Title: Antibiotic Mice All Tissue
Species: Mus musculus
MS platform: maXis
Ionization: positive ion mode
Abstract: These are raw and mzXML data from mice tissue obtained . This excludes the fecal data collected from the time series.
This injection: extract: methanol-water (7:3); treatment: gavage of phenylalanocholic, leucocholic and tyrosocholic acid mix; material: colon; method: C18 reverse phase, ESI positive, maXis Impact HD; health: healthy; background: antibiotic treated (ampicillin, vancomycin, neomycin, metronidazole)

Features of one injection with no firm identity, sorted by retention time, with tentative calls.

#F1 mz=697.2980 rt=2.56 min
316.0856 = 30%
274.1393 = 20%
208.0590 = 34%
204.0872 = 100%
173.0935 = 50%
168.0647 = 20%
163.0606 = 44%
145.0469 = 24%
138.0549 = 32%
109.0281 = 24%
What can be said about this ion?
Low-mass fragments fit 138.0549 C7H8NO2+, 109.0281 C6H5O2+.

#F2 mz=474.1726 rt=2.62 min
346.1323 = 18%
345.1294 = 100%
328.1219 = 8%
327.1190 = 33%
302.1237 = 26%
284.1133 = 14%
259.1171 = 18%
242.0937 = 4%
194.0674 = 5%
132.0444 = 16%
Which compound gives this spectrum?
Mass differences fit C5H7NO3 to 345.1294. Fragments: 345.1294 C15H17N6O4+, 259.1171 C12H19O6+, 132.0444 C8H6NO+. [M+H]+ of C20H23N7O7, probably Folinic acid, Nc1nc(=O)c2c([nH]1)NCC(CNc1ccc(C(=O)NC(CCC(=O)O)C(=O)O)cc1)N2C=O. (p = 0.75).
Structure candidates for C20H23N7O7 [M+H]+, most likely first: Folinic acid, Nc1nc(=O)c2c([nH]1)NCC(CNc1ccc(C(=O)NC(CCC(=O)O)C(=O)O)cc1)N2C=O 0.75; CN1C(=O)c2nc(N)nc(=O)n2CC1CNc1ccc(C(=O)NC(CCC(=O)O)C(=O)O)cc1 0.05; 10-Formyltetrahydrofolate, Nc1nc2c(c(=O)[nH]1)NC(CN(C=O)c1ccc(C(=O)NC(CCC(=O)O)C(=O)O)cc1)CN2 0.03; other 0.17

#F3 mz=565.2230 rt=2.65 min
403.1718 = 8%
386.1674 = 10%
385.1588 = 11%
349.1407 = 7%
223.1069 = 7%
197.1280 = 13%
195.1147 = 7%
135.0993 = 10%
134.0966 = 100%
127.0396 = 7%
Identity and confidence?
Mass differences fit C6H12O6 to 385.1588. Low-mass fragments fit 134.0966 C9H12N+.

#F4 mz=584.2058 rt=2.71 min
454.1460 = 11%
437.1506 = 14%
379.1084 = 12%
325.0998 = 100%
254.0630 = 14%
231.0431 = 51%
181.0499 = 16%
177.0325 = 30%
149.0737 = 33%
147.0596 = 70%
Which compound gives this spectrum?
Fragments: 454.1460 C20H28N3O5S2+, 149.0737 C5H13N2OS+. Best ion formula, uncertain: C21H38N5O10S2+. (p = 0.52)

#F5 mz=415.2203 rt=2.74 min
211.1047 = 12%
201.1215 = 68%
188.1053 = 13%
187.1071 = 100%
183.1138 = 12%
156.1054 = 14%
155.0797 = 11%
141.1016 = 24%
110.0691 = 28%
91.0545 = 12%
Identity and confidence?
Best ion formula, uncertain: C18H31N4O7+. This scan alone may not settle the call. (p = 0.74)

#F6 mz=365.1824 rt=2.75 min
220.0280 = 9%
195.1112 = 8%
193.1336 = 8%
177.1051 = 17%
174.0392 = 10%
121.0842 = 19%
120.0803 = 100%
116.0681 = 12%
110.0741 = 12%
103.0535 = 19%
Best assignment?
Low-mass fragments fit 120.0803 C8H10N+, 103.0535 C8H7+. Possible markers: 120.0803 (phenylalanine immonium).

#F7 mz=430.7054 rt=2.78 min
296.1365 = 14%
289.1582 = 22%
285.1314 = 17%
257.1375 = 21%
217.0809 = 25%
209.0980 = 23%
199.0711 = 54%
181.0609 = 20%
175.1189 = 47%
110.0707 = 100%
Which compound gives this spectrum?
Low-mass fragments fit 110.0707 C5H8N3+. Possible markers: 110.0707 (histidine immonium).

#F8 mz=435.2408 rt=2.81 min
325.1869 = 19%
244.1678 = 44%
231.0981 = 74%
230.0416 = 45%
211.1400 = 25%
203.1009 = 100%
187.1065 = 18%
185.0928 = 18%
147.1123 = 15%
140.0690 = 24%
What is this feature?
Low-mass fragments fit 147.1123 C6H15N2O2+.

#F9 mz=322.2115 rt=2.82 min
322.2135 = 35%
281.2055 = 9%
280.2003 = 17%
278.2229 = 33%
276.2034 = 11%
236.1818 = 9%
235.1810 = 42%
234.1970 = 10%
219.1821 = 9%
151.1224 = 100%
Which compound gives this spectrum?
Mass differences fit C2H2O to 280.2003. Likely formula C17H27N3O3 ([M+H]+, ion C17H28N3O3+). This scan alone may not settle the call. (p = 0.72)

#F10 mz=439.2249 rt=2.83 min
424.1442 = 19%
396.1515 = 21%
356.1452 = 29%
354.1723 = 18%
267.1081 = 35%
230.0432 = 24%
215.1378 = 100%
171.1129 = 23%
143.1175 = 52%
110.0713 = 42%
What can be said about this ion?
Low-mass fragments fit 171.1129 C8H15N2O2+, 143.1175 C7H15N2O+, 110.0713 C5H8N3+. Possible markers: 110.0713 (histidine immonium).

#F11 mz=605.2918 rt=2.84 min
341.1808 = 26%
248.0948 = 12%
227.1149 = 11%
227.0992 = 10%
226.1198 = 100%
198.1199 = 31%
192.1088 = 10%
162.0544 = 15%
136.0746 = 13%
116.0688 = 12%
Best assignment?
Likely formula C28H40N6O9 ([M+H]+, ion C28H41N6O9+). Likely class: Polypeptides. This scan alone may not settle the call. (p = 0.90).
Structure candidates for C28H40N6O9 [M+H]+, most likely first: CC(O)C(N)C(=O)NC(Cc1ccc(O)cc1)C(=O)N1CCCC1C(=O)NC(CCC(N)=O)C(=O)N1CCCC1C(=O)O (in silico) 0.16; other 0.84

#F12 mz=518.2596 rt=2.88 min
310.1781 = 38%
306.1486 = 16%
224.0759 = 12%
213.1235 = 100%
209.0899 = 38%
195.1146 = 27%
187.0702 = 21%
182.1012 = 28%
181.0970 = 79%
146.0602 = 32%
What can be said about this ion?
Unassigned.

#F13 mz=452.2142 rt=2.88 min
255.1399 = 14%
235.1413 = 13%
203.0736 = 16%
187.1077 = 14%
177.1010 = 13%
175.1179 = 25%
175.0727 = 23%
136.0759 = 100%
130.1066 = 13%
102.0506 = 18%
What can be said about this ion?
Low-mass fragments fit 136.0759 C8H10NO+. Possible markers: 136.0759 (tyrosine immonium).

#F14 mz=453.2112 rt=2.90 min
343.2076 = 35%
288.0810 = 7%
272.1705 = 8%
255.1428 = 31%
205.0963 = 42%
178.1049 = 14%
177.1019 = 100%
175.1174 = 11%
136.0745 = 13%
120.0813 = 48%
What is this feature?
Best ion formula, uncertain: C24H29N4O5+. This scan alone may not settle the call. (p = 0.66)

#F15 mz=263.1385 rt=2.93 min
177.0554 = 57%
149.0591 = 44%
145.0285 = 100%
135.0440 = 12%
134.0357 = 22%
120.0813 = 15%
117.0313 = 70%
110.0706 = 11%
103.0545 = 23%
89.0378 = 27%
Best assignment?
Peaks explained: 149.0591 C9H9O2+, 145.0285 C9H5O2+, 89.0378 C7H5+. Likely formula C14H18N2O3 ([M+H]+, ion C14H19N2O3+). (p = 0.89).
Structure candidates for C14H18N2O3 [M+H]+, most likely first: COc1cc(C=CC(=O)N2CCNCC2)ccc1O 0.33; other 0.67

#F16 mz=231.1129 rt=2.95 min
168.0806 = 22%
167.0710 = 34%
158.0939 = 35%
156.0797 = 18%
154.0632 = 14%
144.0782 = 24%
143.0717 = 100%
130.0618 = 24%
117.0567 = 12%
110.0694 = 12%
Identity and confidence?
Mass differences fit C2H5NO2 to 156.0797. Composition C13H15N2O2+; not identified further. This scan alone may not settle the call.

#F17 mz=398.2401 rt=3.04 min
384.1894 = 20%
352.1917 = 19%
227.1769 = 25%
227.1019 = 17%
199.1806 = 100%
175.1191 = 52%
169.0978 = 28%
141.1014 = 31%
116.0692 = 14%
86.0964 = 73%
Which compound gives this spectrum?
Low-mass fragments fit 86.0964 C5H12N+. Possible markers: 86.0964 (leucine or isoleucine immonium).

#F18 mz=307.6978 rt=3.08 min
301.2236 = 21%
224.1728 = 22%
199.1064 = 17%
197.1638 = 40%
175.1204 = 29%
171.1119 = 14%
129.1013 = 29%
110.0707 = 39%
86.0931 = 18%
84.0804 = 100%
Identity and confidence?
Low-mass fragments fit 84.0804 C5H10N+. Possible markers: 84.0804 (lysine or pipecolate immonium).

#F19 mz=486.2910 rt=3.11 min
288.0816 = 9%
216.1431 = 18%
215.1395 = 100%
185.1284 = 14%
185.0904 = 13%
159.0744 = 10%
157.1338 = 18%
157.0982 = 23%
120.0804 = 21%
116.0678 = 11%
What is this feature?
Likely formula C22H39N5O7 ([M+H]+, ion C22H40N5O7+). This scan alone may not settle the call. (p = 0.81).
Structure candidates for C22H39N5O7 [M+H]+, most likely first: CC(C)CC(N)C(=O)NC(C)C(=O)NC(CO)C(=O)N1CCCC1C(=O)NC(C(=O)O)C(C)C (in silico) 0.07; CC(C)CC(NC(=O)C(C)N)C(=O)NC(CO)C(=O)N1CCCC1C(=O)NC(C(=O)O)C(C)C (in silico) 0.03; other 0.90

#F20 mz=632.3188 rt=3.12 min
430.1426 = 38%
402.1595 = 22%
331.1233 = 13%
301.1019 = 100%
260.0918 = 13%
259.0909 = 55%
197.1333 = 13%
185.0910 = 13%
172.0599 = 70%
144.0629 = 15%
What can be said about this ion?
No confident match or formula.

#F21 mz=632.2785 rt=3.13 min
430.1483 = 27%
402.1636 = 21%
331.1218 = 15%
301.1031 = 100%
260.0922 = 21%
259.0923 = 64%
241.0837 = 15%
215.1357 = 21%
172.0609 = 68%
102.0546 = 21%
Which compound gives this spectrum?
Assigned ions: 301.1031 C12H17N2O7+, 260.0922 C15H10N5+, 259.0923 C10H15N2O6+, 102.0546 C4H8NO2+. Best ion formula, uncertain: C26H42N5O13+. (p = 0.66).
Structure candidates for C26H41N5O13 [M+H]+, most likely first: CC(=O)NC(CCC(=O)O)C(=O)NC(CCC(=O)O)C(=O)NC(CCC(=O)O)C(=O)NC(CC(C)C)C(=O)NC(C)C(=O)O (in silico) 0.08; CCC(C)C(NC(=O)C(CCC(=O)O)NC(=O)C(CCC(=O)O)NC(=O)C(CCC(=O)O)NC(C)=O)C(=O)NC(C)C(=O)O (in silico) 0.03; other 0.89

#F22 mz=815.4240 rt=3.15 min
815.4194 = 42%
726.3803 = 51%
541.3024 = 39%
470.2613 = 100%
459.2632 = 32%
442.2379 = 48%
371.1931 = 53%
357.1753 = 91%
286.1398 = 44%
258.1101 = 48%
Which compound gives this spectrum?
Fragments: 459.2632 C13H35N10O8+, 371.1931 C17H23N8O2+, 258.1101 C11H12N7O+. Best ion formula, uncertain: C34H59N10O13+. (p = 0.69)

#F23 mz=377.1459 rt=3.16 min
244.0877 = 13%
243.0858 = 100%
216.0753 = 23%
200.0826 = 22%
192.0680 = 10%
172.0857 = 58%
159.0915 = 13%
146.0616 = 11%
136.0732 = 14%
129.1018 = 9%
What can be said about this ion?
Fragment formulas: 243.0858 C11H15O6+, 172.0857 C10H10N3+. Tentatively Riboflavin, Cc1cc2nc3c(=O)[nH]c(=O)nc-3n(CC(O)C(O)C(O)CO)c2cc1C (C17H20N4O6, [M+H]+). Likely class: Pteridines and derivatives. (p = 0.67).
Structure candidates for C17H20N4O6 [M+H]+, most likely first: Riboflavin, Cc1cc2nc3c(=O)[nH]c(=O)nc-3n(CC(O)C(O)C(O)CO)c2cc1C 0.67; Cc1cc2nc3[nH]c(=O)n(CC(O)C(O)C(O)CO)c(=O)c3nc2cc1C 0.08; Cc1cc2nc(-c3nnco3)c(=O)n(CC(O)C(O)C(O)CO)c2cc1C 0.07; Cc1cccc2c1nc1c(=O)n(C)c(=O)nc-1n2CC(O)C(O)C(O)CO 0.04; other 0.14

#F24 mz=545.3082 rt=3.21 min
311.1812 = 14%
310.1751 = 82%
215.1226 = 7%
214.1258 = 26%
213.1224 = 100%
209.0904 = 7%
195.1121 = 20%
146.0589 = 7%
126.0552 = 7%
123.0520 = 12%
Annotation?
Fragments: 310.1751 C15H24N3O4+, 213.1224 C10H17N2O3+, 195.1121 C10H15N2O2+. Likely formula C27H40N6O6 ([M+H]+, ion C27H41N6O6+). (p = 0.74)

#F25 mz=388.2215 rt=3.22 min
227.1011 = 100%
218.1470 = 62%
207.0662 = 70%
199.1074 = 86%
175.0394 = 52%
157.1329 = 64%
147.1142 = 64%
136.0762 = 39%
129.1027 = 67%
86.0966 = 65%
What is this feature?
Low-mass fragments fit 157.1329 C8H17N2O+, 86.0966 C5H12N+. Possible markers: 86.0966 (leucine or isoleucine immonium).

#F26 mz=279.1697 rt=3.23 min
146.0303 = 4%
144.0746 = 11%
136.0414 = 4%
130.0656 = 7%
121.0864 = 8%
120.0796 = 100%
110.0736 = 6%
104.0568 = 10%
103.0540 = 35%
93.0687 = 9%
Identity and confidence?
Likely formula C15H22N2O3 ([M+H]+, ion C15H23N2O3+). This scan alone may not settle the call. (p = 0.77)

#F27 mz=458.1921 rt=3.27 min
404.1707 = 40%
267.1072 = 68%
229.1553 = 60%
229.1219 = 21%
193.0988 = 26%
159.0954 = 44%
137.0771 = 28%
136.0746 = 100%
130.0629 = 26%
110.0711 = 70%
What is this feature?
Low-mass fragments fit 110.0711 C5H8N3+. Possible markers: 110.0711 (histidine immonium).

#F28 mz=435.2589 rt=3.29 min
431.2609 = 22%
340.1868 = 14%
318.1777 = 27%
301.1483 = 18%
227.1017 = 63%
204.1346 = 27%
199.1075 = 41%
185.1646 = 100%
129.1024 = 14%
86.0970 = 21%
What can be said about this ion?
Best ion formula, uncertain: C22H35N4O5+. This spectrum alone may not be enough to confirm it. (p = 0.52)

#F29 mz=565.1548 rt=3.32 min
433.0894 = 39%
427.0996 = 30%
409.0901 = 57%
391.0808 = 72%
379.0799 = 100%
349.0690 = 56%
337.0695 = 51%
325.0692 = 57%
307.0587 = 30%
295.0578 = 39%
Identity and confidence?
Composition C26H29O14+; not identified further. This scan alone may not settle the call.

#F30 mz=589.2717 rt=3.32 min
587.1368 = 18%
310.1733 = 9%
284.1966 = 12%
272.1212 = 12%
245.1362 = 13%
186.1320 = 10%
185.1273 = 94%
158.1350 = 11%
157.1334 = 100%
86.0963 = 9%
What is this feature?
Low-mass fragments fit 157.1334 C8H17N2O+, 86.0963 C5H12N+.

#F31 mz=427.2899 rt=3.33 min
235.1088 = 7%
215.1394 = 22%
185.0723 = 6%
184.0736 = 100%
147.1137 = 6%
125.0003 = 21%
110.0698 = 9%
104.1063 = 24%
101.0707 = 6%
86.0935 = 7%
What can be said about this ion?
Low-mass fragments fit 104.1063 C5H14NO+, 101.0707 C4H9N2O+. Possible markers: 104.1063 (choline).

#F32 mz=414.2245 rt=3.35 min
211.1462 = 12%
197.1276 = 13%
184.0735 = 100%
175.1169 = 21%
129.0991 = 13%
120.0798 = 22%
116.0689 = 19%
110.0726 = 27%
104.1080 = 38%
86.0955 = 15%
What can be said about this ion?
Mass differences fit C8H13NO5 to 211.1462. Peaks explained: 211.1462 C9H24O3P+, 184.0735 C5H15NO4P+, 120.0798 C8H10N+, 86.0955 C5H12N+. Tentatively the lipid LPC 9:0;O (C17H36NO8P, [M+H]+). (p = 0.76)

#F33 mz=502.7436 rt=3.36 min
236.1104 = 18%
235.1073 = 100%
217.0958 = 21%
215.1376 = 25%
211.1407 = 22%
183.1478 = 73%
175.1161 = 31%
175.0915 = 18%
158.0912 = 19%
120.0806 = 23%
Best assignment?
Low-mass fragments fit 120.0806 C8H10N+. Possible markers: 120.0806 (phenylalanine immonium).

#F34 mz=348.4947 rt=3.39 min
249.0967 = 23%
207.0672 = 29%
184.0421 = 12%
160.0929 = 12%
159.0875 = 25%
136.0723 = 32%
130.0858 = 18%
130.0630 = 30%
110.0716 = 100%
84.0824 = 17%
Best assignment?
Low-mass fragments fit 130.0858 C6H12NO2+.
